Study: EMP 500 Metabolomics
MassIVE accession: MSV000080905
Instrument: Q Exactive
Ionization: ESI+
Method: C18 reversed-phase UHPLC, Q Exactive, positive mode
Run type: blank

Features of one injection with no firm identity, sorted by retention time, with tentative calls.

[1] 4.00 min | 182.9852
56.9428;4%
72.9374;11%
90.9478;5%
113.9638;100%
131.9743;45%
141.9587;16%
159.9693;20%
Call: Reads as inorganic or metal-containing ion. (p = 0.80)

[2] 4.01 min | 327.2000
73.0286;19% (C3H5O2+)
80.9479;41%
82.9448;5%
89.0598;100% (C4H9O2+ (piece *CCOCCO))
98.9842;9%
108.9325;4%
133.0859;54% (C6H13O3+ (piece *CCOCCOCCO))
139.0592;5%
240.9082;7%
283.1729;5%
Call: [M+H]+ of C14H30O8, probably heptaethylene glycol, OCCOCCOCCOCCOCCOCCOCCO. Class: Organooxygen compounds. (p = 0.71).
Ranked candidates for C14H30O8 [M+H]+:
- heptaethylene glycol, OCCOCCOCCOCCOCCOCCOCCO (71%)
- not listed (29%)

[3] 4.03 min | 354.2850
50.0015;4%
59.0496;21% (C3H7O+)
73.0287;10% (C3H5O2+)
73.9583;4%
80.9480;30%
82.0285;4%
82.9451;9%
85.9464;4%
87.0441;7% (C4H7O2+)
89.0599;20% (C4H9O2+)
102.1354;5%
103.0753;100% (C5H11O2+)
157.0372;5%
223.0712;6%
230.1390;6%
308.8995;32%
327.7774;5%
Call: Likely formula C17H36O6 ([M+NH4]+, ion C17H40NO6+). (p = 0.81).
Ranked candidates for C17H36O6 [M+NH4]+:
- CCCCCCOCCOCCOCCOCCOCCOC (15%)
- not listed (85%)

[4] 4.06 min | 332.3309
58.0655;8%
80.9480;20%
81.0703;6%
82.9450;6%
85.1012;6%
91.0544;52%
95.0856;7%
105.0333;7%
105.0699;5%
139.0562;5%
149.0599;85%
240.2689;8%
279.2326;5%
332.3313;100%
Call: Ion formula C23H42N+; adduct and structure open.

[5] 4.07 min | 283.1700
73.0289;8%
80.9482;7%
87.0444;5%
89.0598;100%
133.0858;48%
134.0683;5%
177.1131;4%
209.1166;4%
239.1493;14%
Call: Low-mass fragments fit 89.0598 C4H9O2+, 87.0444 C4H7O2+, 73.0289 C3H5O2+. Often a marker: 89.0598 (polyethylene glycol unit); isomers are possible.

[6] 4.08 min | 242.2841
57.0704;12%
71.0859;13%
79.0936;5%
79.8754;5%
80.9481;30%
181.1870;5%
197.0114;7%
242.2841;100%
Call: Ion formula C16H36N+; adduct and structure open.

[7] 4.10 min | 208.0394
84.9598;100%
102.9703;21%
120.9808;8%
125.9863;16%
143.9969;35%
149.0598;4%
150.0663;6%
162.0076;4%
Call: Reads as calcium adduct ion (CaC7H10N3O2+). (p = 0.80)

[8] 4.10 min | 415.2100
68.9448;5%
73.0291;7% (C3H5O2+)
80.9483;28%
82.9454;6%
89.0596;57%
90.9769;12%
109.1493;6%
119.0861;12% (C9H11+)
133.0648;100% (C9H9O+)
133.0864;26%
177.1116;10%
234.2618;7%
Call: Tentatively Dimethyldibenzylidene sorbitol, Cc1ccc(C2OC3COC(c4ccc(C)c(C)c4)OC3C(C(O)CO)O2)cc1C or a related isomer (C24H30O6, [M+H]+). (p = 0.58).
Ranked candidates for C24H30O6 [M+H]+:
- Dimethyldibenzylidene sorbitol, Cc1ccc(C2OC3COC(c4ccc(C)c(C)c4)OC3C(C(O)CO)O2)cc1C (31%)
- CCc1ccc(C2OC3COC(c4ccc(CC)cc4)OC3C(C(O)CO)O2)cc1 (8%)
- Cc1ccc(C2OC3COC(c4ccc(C)cc4C)OC3C(C(O)CO)O2)c(C)c1 (6%)
- Cc1cc(C)cc(C2OC3COC(c4cc(C)cc(C)c4)OC3C(C(O)CO)O2)c1 (5%)
- Cc1ccc(C2OCC(C(O)C(O)C3COC(c4ccc(C)c(C)c4)O3)O2)cc1C (4%)
- not listed (46%)

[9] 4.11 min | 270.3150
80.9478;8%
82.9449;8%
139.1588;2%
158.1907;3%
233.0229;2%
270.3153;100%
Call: Best ion formula, uncertain: C18H40N+.

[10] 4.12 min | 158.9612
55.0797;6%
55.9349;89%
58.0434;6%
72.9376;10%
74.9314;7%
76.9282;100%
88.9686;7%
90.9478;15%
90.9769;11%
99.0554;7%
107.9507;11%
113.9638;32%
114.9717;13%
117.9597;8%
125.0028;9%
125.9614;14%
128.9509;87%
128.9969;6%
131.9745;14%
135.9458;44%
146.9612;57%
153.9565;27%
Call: Reads as inorganic or metal-containing ion. (p = 0.80)

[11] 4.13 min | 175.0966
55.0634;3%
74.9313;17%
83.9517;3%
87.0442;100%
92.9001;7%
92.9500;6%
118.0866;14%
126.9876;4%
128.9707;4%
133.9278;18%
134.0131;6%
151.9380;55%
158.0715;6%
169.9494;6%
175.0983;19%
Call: Best ion formula, uncertain: C8H15O4+. Possibly formed in the source.

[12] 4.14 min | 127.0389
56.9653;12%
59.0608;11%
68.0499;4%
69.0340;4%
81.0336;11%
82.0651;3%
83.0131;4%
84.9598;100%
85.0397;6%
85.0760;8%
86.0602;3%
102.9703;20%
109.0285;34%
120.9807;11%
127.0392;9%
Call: Best ion formula, uncertain: C6H7O3+. Much of the strong signal is not assigned to this ion.

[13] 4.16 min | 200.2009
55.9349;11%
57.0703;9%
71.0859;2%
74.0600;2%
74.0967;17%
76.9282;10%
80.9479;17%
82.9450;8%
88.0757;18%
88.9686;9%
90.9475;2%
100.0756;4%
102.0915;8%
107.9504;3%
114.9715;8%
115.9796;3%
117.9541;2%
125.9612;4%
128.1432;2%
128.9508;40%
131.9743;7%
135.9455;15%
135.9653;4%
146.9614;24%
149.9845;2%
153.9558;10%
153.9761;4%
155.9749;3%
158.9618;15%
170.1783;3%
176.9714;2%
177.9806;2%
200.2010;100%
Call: Likely formula C12H25NO ([M+H]+, ion C12H26NO+).

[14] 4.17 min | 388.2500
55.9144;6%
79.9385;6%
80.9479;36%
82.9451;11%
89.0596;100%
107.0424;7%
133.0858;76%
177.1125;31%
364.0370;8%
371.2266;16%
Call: Best ion formula, uncertain: C23H34NO4+. A better scan would help confirm this. (p = 0.66)

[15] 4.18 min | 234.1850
80.9481;12%
82.9449;7%
83.0219;9%
88.0215;9%
105.0335;100% (C7H5O+)
117.8765;8%
168.2046;7%
211.9427;7%
234.1850;99% (precursor)
Call: Ion formula C15H24NO+; adduct and structure open. Class: Benzene and substituted derivatives. A better scan would help confirm this. (p = 0.98)

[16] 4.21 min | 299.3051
80.9480;3%
87.0442;10%
89.0598;21%
133.0856;12%
282.2788;100% (C18H36NO+)
283.1747;9%
283.2823;9%
299.3047;3% (precursor)
Call: Likely formula C18H38N2O ([M+H]+, ion C18H39N2O+). (p = 0.84).
Ranked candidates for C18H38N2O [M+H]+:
- N-(2-aminoethyl)hexadecanamide, CCCCCCCCCCCCCCCC(=O)NCCN (27%)
- CCCCCCCCCCCCCCC(=O)NCCCN (in silico) (8%)
- not listed (65%)
